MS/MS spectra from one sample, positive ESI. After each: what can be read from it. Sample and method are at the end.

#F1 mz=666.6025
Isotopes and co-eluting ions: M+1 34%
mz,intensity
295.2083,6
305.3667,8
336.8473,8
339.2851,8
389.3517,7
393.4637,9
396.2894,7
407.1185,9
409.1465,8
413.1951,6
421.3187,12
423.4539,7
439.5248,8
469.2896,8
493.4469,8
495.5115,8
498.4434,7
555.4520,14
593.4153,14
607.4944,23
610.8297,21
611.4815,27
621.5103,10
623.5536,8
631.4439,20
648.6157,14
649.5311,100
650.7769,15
Ion formula probably C41H80NO5+. Much of the strong signal is not assigned to this ion. Retention 5700 s. Collision energy 35.

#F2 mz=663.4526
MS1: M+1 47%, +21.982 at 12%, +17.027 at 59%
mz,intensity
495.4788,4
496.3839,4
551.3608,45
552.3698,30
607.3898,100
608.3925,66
Ion formula probably C42H64O4P+. Retention 5737 s. Collision energy 35.

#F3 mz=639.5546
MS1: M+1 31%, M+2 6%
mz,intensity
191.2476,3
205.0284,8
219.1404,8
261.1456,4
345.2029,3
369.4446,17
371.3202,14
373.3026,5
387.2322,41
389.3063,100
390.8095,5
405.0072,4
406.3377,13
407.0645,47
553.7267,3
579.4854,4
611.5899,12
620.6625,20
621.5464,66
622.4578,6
Ion formula probably C39H75O6+. Much of the strong signal is not assigned to this ion. Retention 5858 s. Collision energy 35.

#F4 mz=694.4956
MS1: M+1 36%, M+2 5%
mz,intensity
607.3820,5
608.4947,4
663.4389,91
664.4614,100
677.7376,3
Ranked ion formulas (unconfirmed): C43H69NO4P+ (80% of fragment height). Retention 5750 s. Collision energy 35.

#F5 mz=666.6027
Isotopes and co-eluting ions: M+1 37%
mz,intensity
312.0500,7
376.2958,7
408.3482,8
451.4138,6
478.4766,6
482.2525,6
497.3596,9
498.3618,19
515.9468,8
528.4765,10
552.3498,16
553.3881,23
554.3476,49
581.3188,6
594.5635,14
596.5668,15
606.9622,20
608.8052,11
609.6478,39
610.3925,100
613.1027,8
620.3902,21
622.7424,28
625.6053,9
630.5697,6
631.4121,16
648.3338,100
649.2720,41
Ion formula probably C41H80NO5+. Much of the strong signal is not assigned to this ion. Retention 5712 s. Collision energy 35.

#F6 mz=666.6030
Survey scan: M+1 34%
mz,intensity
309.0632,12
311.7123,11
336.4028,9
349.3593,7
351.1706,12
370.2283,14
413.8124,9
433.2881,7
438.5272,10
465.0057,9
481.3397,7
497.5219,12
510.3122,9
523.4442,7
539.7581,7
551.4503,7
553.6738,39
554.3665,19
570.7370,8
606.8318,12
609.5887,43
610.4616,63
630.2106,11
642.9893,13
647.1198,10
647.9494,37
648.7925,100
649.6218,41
Ion formula probably C41H80NO5+. This scan alone may not settle the call. Much of the strong signal is not assigned to this ion. Retention 5860 s. Collision energy 35.

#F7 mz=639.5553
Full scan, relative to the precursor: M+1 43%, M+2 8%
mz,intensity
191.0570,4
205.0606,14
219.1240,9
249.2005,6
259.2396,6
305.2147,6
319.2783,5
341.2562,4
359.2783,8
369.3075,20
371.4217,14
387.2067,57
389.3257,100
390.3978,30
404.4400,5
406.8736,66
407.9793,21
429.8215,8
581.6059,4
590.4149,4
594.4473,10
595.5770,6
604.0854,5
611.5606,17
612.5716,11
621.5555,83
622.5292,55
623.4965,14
Precursor loses NH3 to 622.5292, CO to 611.5606. Retention 5744 s. Collision energy 35.

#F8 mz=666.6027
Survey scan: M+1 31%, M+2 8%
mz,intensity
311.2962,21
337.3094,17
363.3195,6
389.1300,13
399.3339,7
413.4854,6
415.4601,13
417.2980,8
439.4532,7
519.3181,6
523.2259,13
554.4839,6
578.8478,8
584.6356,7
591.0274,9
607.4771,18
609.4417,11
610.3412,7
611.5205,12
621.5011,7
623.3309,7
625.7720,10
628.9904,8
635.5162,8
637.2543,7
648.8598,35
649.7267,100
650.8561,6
Ion formula probably C41H80NO5+. Much of the strong signal is not assigned to this ion. Retention 5785 s. Collision energy 35.

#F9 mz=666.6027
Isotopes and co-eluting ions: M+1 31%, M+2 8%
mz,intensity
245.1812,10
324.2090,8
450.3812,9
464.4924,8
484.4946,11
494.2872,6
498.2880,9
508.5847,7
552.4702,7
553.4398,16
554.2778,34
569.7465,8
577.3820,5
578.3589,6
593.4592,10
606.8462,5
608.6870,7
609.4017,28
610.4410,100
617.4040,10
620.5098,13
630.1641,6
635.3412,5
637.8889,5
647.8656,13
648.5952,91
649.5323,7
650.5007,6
Ion formula probably C41H80NO5+. Much of the strong signal is not assigned to this ion. Retention 5784 s. Collision energy 35.

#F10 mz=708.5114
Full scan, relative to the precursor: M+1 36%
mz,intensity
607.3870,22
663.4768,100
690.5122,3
Ranked ion formulas (unconfirmed): C46H66N3O3+ (55% of fragment height). Retention 5800 s. Collision energy 35.

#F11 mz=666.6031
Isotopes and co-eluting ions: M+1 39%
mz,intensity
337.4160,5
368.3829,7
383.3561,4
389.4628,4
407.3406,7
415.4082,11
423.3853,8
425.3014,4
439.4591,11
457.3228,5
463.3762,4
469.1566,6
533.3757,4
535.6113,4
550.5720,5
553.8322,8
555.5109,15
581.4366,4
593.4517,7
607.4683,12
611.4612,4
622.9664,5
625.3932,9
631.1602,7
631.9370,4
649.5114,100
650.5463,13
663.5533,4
Ion formula probably C41H80NO5+. Much of the strong signal is not assigned to this ion. Retention 5808 s. Collision energy 35.

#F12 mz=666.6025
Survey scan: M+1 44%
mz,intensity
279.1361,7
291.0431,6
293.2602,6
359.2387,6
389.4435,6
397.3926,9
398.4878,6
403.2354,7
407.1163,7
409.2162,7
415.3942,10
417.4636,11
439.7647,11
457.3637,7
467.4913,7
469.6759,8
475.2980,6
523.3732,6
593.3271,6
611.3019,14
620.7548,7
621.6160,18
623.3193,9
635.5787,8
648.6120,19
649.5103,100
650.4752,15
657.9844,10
Ion formula probably C41H80NO5+. This scan alone may not settle the call. Much of the strong signal is not assigned to this ion. Retention 5859 s. Collision energy 35.

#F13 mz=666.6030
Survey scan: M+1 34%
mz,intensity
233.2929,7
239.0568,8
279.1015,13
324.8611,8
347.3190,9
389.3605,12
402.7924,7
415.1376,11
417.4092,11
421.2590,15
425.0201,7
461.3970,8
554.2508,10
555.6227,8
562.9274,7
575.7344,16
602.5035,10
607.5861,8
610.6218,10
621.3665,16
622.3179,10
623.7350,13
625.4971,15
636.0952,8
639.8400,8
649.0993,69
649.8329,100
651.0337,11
Ion formula probably C41H80NO5+. This scan alone may not settle the call. Much of the strong signal is not assigned to this ion. Retention 5861 s. Collision energy 35.

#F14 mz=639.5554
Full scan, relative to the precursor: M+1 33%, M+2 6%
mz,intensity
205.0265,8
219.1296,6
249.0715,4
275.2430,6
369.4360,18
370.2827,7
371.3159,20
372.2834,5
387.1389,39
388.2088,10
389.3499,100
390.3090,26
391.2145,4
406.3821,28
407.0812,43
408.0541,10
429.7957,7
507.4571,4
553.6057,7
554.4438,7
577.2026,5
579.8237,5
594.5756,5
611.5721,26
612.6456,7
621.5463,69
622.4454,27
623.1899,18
Ion formula probably C39H75O6+. Much of the strong signal is not assigned to this ion. Retention 5749 s. Collision energy 35.

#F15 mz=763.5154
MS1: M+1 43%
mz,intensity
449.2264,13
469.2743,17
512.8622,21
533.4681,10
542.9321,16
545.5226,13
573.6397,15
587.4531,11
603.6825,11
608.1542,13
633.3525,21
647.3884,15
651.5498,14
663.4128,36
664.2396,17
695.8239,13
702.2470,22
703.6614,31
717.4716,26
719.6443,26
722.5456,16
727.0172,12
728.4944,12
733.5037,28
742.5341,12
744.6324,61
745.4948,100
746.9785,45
Precursor loses CH2O to 733.5037, C2H6O to 717.4716. Retention 5791 s. Collision energy 35.

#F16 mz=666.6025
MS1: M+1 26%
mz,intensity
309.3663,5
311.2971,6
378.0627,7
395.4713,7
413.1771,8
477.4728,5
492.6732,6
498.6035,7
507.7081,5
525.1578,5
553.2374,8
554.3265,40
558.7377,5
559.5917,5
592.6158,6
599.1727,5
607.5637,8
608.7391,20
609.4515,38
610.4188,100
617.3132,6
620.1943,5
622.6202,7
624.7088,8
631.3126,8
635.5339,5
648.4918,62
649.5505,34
Ion formula probably C41H80NO5+. Much of the strong signal is not assigned to this ion. Retention 5661 s. Collision energy 35.

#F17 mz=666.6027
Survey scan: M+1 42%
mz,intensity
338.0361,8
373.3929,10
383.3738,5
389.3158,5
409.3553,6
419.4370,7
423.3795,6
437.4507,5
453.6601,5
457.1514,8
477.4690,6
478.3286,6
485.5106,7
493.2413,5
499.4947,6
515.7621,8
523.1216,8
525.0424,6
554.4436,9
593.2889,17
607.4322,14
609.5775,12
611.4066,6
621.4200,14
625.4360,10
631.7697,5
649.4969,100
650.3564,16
Ion formula probably C41H80NO5+. Much of the strong signal is not assigned to this ion. Retention 5759 s. Collision energy 35.

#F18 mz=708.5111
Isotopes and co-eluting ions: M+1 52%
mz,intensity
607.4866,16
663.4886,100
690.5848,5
Precursor loses CH3NO to 663.4886. Ranked ion formulas (unconfirmed): C44H71NO4P+ (69% of fragment height). Retention 5804 s. Collision energy 35.

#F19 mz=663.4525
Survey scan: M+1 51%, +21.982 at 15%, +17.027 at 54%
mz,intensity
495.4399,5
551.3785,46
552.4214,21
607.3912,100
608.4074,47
Ion formula probably C42H64O4P+. Retention 5689 s. Collision energy 35.
Peaks:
- m/z 607.3912 C38H56O4P+ loss of C4H8
Chance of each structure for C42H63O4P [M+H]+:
- Tris(2,4-di-tert-butylphenyl)phosphate, CC(C)(C)c1ccc(OP(=O)(Oc2ccc(C(C)(C)C)cc2C(C)(C)C)Oc2ccc(C(C)(C)C)cc2C(C)(C)C)c(C(C)(C)C)c1 (10%)
- tris(3,5-dibutylphenyl) phosphate, CCCCc1cc(CCCC)cc(OP(=O)(Oc2cc(CCCC)cc(CCCC)c2)Oc2cc(CCCC)cc(CCCC)c2)c1 (3%)
- other (87%)

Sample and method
MS platform: LTQ-FT (Thermo Fisher Scientific)
Sample: a blank or control run
Study: LC-MS analysis of parsley
Repository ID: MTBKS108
